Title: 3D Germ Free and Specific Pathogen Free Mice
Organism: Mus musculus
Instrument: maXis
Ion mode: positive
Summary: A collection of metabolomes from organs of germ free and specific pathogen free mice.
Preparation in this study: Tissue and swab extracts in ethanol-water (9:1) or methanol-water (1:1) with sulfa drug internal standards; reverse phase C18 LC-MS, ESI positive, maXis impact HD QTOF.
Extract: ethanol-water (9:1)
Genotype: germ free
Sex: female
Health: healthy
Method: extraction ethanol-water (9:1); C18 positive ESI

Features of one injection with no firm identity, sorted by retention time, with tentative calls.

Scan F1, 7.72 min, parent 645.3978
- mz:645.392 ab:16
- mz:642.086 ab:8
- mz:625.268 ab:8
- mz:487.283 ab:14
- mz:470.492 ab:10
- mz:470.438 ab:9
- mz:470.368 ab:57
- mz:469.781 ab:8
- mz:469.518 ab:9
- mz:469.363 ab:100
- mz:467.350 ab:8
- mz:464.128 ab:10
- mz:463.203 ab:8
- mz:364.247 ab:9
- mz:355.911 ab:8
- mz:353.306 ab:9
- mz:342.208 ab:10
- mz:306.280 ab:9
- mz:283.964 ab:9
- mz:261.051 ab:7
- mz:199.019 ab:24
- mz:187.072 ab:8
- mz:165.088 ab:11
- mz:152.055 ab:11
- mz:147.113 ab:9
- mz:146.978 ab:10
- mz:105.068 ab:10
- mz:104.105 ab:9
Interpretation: Ion formula probably C35H58NaO9+. A better scan would help confirm this. Estimated probability 0.81.
Peak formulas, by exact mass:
  645.392 C35H58NaO9+ (precursor)
  469.363 C29H50NaO3+ (loss of C6H8O6)
  353.306 C22H41O3+
  187.072 C10H12NaO2+
  165.088 C8H14NaO2+

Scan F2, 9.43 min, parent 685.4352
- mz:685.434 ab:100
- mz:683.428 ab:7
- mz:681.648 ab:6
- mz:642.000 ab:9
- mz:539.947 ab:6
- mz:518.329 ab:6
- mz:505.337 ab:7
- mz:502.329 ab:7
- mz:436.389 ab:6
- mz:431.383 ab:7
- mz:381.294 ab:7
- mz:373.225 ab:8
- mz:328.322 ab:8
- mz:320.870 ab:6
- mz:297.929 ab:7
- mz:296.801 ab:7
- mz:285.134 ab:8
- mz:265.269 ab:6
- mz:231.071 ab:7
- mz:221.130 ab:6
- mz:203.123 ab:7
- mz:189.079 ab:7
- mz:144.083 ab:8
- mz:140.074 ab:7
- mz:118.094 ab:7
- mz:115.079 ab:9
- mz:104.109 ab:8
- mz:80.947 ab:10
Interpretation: Ion formula C42H63NaO4P+; adduct and structure open. Another ion of the same compound would help confirm this.

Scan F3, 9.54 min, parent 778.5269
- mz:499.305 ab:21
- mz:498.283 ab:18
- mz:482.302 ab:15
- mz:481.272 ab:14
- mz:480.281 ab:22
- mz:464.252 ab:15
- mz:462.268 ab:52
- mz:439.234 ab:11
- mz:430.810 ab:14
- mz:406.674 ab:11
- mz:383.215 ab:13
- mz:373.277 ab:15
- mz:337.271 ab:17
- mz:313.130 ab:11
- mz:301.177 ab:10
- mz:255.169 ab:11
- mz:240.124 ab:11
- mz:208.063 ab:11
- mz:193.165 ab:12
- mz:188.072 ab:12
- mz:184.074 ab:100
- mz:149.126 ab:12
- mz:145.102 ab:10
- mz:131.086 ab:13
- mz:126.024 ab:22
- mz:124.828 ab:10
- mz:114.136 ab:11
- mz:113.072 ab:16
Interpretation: By mass alone: 131.086 C10H11+.

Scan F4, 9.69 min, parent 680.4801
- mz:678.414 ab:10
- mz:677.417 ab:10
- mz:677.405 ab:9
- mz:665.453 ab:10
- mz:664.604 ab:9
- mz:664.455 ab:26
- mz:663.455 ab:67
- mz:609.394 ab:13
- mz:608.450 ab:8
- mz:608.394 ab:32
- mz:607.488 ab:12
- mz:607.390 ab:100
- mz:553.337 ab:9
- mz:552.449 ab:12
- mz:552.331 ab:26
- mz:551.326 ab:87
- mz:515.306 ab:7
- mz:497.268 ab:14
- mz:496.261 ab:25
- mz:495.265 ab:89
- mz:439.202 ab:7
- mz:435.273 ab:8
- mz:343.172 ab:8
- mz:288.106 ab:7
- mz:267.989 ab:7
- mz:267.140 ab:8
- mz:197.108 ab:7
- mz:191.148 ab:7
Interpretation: Ion formula probably C42H67NO4P+. Class: Organic phosphoric acids and derivatives. Estimated probability 0.86.
Peak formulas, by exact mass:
  665.453 C41H64NO4P+•
  663.455 C42H64O4P+ (loss of NH3)
  609.394 C37H56NO4P+•
  607.390 C38H56O4P+ (loss of C4H11N)
  551.326 C34H48O4P+ (loss of C8H19N)
  496.261 C29H39NO4P+ (loss of C13H28)
  495.265 C30H40O4P+ (loss of C12H27N)
  439.202 C26H32O4P+

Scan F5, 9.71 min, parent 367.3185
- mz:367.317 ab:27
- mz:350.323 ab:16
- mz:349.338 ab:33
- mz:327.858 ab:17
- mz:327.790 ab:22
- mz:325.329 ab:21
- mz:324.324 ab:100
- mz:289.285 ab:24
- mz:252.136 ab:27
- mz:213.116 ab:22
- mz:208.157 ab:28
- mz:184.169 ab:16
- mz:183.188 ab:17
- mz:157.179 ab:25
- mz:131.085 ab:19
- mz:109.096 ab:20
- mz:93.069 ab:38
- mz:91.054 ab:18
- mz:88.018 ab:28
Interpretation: By mass alone: 131.085 C10H11+, 91.054 C7H7+. Possible markers: 91.054 (benzyl or tropylium).

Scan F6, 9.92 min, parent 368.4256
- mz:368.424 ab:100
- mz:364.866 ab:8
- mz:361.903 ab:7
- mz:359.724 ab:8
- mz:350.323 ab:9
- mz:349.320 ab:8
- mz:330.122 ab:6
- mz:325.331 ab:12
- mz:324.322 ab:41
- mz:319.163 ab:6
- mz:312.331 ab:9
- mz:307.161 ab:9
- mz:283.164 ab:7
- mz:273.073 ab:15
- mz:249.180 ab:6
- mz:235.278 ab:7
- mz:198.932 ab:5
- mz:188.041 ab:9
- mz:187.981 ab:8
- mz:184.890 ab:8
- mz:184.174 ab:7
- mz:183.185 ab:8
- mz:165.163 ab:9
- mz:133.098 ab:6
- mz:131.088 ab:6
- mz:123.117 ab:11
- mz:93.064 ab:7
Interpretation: Ion formula probably C25H54N+. A better scan would help confirm this.

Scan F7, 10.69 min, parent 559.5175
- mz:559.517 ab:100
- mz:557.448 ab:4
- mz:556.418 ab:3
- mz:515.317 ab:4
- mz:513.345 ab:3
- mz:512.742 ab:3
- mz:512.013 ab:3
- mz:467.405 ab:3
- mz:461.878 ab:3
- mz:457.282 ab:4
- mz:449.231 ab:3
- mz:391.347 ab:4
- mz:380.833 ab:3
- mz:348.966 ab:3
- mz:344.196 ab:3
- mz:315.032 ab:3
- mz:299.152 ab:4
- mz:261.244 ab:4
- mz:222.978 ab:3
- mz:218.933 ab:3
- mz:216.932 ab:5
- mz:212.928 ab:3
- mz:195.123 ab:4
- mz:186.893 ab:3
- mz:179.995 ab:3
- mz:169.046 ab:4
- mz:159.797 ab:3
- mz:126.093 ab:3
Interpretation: Ion formula probably C34H68N2NaO2+. Another ion of the same compound would help confirm this.

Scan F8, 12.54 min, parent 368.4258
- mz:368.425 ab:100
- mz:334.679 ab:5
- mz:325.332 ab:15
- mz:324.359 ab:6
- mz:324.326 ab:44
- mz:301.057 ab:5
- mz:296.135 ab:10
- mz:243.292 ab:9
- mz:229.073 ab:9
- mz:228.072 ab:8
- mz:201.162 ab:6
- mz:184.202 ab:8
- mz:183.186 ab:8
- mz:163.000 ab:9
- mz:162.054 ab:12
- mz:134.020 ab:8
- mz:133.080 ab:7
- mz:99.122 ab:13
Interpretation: Ion formula probably C25H54N+. A better scan would help confirm this.

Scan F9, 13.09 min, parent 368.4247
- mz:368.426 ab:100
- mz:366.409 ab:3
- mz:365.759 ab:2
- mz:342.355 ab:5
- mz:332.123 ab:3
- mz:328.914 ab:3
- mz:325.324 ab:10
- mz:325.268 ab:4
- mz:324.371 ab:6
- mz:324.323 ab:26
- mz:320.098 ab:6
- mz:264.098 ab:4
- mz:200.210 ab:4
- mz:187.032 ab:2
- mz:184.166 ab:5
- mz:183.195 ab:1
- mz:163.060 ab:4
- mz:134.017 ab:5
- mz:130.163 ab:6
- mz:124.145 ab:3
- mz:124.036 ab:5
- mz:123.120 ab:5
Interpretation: Ion formula probably C25H54N+. A better scan would help confirm this.
